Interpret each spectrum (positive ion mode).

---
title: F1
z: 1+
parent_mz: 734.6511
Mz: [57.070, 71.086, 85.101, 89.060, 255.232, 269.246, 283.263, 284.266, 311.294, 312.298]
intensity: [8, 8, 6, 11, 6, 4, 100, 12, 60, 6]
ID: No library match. Tentative formulas, best first: C42H88NO8+ (80% of fragment height). If C42H88NO8+: peaks explained: 311.294 C20H39O2+, 283.263 C18H35O2+, 255.232 C16H31O2+, 85.101 C6H13+, 71.086 C5H11+, 57.070 C4H9+. Retention time: 327 s.

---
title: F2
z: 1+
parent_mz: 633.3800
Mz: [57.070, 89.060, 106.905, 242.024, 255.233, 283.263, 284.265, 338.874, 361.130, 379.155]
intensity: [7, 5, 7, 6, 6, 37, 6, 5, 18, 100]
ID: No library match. No formula scored well. By mass alone: 89.060 C4H9O2+, 57.070 C4H9+. Retention time: 327 s.

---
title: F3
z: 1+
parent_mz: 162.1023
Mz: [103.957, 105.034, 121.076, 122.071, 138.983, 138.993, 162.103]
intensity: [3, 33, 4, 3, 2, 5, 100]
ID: The ion is C9H12N3+. A better scan would help confirm this. Retention time: 328 s.

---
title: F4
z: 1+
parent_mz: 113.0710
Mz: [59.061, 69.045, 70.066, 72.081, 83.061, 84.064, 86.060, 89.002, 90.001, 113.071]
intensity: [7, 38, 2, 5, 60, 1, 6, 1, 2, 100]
ann: ["C2H7N2+", "C3H5N2+", null, null, "C4H7N2+", null, "C4H8NO+", null, null, "C5H9N2O+ (precursor)"]
ID: Tentatively OCCn1ccnc1 or a related isomer (C5H8N2O, [M+H]+). Likely class: Azoles. Confidence 0.51. Retention time: 328 s.
Structure candidates for C5H8N2O [M+H]+, most likely first: OCCn1ccnc1: 34%; something else: 66%

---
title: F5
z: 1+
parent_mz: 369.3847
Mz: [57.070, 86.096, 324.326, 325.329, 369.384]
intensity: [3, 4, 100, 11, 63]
ann: [null, null, "C21H42NO+", null, "C23H49N2O+ (precursor)"]
ID: Tentatively Stearamidopropyl dimethylamine, CCCCCCCCCCCCCCCCCC(=O)NCCCN(C)C or a related isomer (C23H48N2O, [M+H]+). Confidence 0.52. Retention time: 330 s.
Structure candidates for C23H48N2O [M+H]+, most likely first: Stearamidopropyl dimethylamine, CCCCCCCCCCCCCCCCCC(=O)NCCCN(C)C: 46%; N-[3-(dimethylamino)propyl]-16-methylheptadecanamide, CC(C)CCCCCCCCCCCCCCC(=O)NCCCN(C)C: 3%; something else: 51%

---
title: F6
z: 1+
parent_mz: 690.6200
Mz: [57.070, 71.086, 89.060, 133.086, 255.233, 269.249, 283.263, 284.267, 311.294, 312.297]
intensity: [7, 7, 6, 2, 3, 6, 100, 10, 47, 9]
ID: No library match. Tentative formulas, best first: C47H80NO2+ (77% of fragment height). If right, neutral C47H76O2, [M+NH4]+. If C47H80NO2+: fragments: 311.294 C20H39O2+, 283.263 C18H35O2+, 269.249 C17H33O2+, 71.086 C5H11+, 57.070 C4H9+. Retention time: 334 s.

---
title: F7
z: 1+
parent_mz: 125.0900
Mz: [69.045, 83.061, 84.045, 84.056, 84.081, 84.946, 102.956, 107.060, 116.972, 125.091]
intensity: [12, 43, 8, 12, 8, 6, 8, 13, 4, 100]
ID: Tentative composition C6H10N3+. The selected precursor is its M+1 isotope peak. Confidence 0.50. Retention time: 334 s.

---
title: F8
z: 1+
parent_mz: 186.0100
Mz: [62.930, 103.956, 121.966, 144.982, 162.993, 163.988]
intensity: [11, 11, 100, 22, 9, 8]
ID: Reads as inorganic or metal-containing ion. Confidence 0.80. Retention time: 336 s.

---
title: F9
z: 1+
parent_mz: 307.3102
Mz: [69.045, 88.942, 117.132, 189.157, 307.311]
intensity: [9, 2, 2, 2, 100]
ann: ["C3H5N2+", null, null, null, "C20H39N2+ (precursor)"]
ID: Tentative composition C20H39N2+. Likely class: Azoles. Confidence 0.76. Retention time: 337 s.

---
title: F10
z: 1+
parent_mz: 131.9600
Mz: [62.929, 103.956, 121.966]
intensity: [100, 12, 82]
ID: Reads as inorganic or metal-containing ion. Confidence 0.80. Retention time: 337 s.

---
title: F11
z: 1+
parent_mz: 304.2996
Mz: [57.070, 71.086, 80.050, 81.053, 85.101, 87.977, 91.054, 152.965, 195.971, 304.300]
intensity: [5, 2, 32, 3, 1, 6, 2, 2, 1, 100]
ann: ["C4H9+", "C5H11+", "C5H6N+", null, null, null, "C7H7+", null, null, "C21H38N+ (precursor)"]
ID: The ion is C21H38N+. A better scan would help confirm this. Confidence 0.97. Retention time: 338 s.

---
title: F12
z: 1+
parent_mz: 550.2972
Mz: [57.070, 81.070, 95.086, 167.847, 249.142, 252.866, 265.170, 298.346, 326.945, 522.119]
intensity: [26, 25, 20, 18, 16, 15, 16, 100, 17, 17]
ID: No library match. No formula scored well. By mass alone: 95.086 C7H11+, 81.070 C6H9+, 57.070 C4H9+. Retention time: 339 s.

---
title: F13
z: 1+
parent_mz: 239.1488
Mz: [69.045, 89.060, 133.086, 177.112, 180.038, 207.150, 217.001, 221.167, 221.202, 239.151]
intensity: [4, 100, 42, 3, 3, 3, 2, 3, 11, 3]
ann: [null, "C4H9O2+ (*CCOCCO)", "C6H13O3+ (*CCOCCOCCO)", null, null, null, null, null, null, "C10H23O6+ (precursor)"]
ID: [M+H]+ of C10H22O6, probably pentaethylene glycol, OCCOCCOCCOCCOCCO. Confidence 0.88. Retention time: 342 s.
Structure candidates for C10H22O6 [M+H]+, most likely first: pentaethylene glycol, OCCOCCOCCOCCOCCO: 88%; something else: 12%

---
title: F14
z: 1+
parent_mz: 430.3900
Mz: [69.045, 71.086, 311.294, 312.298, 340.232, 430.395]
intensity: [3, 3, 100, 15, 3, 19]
ann: [null, null, "C20H39O2+", null, null, null]
ID: Tentatively bis(2-hydroxyethyl)-methyl-(2-octadecanoyloxyethyl)azanium, CCCCCCCCCCCCCCCCCC(=O)OCC[N+](C)(CCO)CCO or a related isomer (C25H52NO4, [M]+). Confidence 0.61. Retention time: 344 s.
Structure candidates, most likely first: bis(2-hydroxyethyl)-methyl-(2-octadecanoyloxyethyl)azanium, CCCCCCCCCCCCCCCCCC(=O)OCC[N+](C)(CCO)CCO as [M]+: 61%; 2-(2-prop-2-enoxyethoxy)ethyl octadecanoate, C=CCOCCOCCOC(=O)CCCCCCCCCCCCCCCCC as [M+NH4]+: 4%; 2-[2-[2-(methylamino)ethoxy]ethoxy]ethyl octadecanoate, CCCCCCCCCCCCCCCCCC(=O)OCCOCCOCCNC as [M+H]+: 3%; something else: 32%

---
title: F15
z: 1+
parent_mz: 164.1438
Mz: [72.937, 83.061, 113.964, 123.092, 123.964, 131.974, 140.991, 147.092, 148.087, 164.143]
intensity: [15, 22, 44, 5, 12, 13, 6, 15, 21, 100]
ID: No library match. No formula scored well. Retention time: 346 s.

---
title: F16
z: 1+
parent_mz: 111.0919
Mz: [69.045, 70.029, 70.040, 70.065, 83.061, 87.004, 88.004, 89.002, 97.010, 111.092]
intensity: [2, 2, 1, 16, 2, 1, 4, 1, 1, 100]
ann: ["C3H5N2+", null, null, "C4H8N+", "C4H7N2+", null, null, null, null, "C6H11N2+ (precursor)"]
ID: The ion is C6H11N2+. A better scan would help confirm this. Confidence 0.98. Retention time: 346 s.

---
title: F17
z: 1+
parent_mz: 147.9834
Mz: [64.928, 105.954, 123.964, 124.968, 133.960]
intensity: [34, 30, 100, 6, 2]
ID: Reads as inorganic or metal-containing ion. Confidence 0.80. Retention time: 347 s.

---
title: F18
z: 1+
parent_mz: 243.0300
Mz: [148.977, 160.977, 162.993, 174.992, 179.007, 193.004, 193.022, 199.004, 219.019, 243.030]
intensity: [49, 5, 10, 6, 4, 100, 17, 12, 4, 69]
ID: Reads as metal adduct ion. Confidence 0.58. Retention time: 348 s.

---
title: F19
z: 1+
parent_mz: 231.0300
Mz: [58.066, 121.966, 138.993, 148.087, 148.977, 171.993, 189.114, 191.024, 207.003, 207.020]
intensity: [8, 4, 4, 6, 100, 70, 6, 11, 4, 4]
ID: Probably not a sample metabolite as such: iron adduct ion, FeC6H13N3O3+. Confidence 0.72. Retention time: 349 s.

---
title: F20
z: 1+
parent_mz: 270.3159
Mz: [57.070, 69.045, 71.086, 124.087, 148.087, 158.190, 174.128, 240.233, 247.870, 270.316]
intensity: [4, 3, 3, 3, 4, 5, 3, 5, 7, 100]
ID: Tentative composition C18H40N+. Retention time: 351 s.

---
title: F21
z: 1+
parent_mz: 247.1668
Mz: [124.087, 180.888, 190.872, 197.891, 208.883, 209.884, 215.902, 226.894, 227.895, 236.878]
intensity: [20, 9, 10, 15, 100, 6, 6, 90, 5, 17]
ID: Tentative composition C12H19N6+. The call may need more than this one scan. Much of the strong signal is not assigned to this ion. Retention time: 353 s.

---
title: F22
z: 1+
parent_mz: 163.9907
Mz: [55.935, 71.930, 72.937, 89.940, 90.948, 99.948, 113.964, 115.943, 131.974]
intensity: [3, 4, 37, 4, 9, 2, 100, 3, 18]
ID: Reads as inorganic or metal-containing ion. Confidence 0.80. Retention time: 353 s.

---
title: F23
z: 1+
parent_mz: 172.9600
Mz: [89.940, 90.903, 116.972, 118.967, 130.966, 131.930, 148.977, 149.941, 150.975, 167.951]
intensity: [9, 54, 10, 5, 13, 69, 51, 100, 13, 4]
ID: Reads as inorganic or metal-containing ion. Confidence 0.80. Retention time: 353 s.

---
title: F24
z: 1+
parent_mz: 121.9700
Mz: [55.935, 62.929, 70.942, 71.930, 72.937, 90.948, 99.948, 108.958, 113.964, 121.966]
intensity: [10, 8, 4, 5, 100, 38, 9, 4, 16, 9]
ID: Reads as inorganic or metal-containing ion. Confidence 0.80. Retention time: 354 s.

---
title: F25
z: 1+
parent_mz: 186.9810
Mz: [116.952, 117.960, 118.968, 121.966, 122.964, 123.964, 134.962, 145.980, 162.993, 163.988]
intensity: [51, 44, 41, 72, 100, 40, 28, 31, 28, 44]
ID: Reads as inorganic or metal-containing ion. Confidence 0.80. Retention time: 354 s.

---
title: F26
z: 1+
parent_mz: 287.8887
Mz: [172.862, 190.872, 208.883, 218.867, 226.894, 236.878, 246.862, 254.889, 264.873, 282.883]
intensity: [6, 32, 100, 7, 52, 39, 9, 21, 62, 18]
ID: Reads as inorganic or metal-containing ion. Confidence 0.80. Retention time: 354 s.

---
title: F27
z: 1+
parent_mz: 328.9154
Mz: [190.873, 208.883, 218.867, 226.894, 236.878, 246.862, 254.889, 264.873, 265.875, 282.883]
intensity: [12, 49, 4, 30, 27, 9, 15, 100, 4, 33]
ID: Reads as inorganic or metal-containing ion. Confidence 0.80. Retention time: 354 s.

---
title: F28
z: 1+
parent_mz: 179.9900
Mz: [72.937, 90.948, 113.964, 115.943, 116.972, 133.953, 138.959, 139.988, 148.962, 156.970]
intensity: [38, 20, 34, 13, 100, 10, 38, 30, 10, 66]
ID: Reads as inorganic or metal-containing ion. Confidence 0.80. Retention time: 354 s.

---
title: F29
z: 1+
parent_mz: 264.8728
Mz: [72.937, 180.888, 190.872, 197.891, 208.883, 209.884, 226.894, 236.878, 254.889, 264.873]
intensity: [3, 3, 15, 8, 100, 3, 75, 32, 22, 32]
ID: Reads as inorganic or metal-containing ion. Confidence 0.80. Retention time: 355 s.

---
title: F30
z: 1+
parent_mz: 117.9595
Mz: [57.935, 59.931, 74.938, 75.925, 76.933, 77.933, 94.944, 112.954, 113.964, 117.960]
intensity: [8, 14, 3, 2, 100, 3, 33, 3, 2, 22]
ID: Reads as inorganic or metal-containing ion. Confidence 0.80. Retention time: 355 s.

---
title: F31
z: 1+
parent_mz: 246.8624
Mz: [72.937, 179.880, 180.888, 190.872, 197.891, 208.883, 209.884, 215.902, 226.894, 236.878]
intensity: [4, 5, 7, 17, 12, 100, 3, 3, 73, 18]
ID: Reads as inorganic or metal-containing ion. Confidence 0.80. Retention time: 355 s.

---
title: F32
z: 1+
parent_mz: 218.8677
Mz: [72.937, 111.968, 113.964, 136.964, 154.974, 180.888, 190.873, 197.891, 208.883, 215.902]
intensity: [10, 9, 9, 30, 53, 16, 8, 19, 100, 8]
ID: Reads as inorganic or metal-containing ion. Confidence 0.80. Retention time: 355 s.

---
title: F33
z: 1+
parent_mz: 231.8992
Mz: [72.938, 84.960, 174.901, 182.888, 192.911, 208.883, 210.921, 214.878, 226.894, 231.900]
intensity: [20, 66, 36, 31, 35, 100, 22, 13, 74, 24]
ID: Reads as inorganic or metal-containing ion. Confidence 0.80. Retention time: 355 s.

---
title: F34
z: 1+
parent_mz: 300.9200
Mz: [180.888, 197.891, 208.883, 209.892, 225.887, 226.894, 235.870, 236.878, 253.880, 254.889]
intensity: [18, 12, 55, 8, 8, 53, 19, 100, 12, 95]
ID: Reads as inorganic or metal-containing ion. Confidence 0.80. Retention time: 356 s.

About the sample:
MS platform: Q Exactive
This injection: run type: blank
Study: ABX 3D Mouse Plates 22-28
Repository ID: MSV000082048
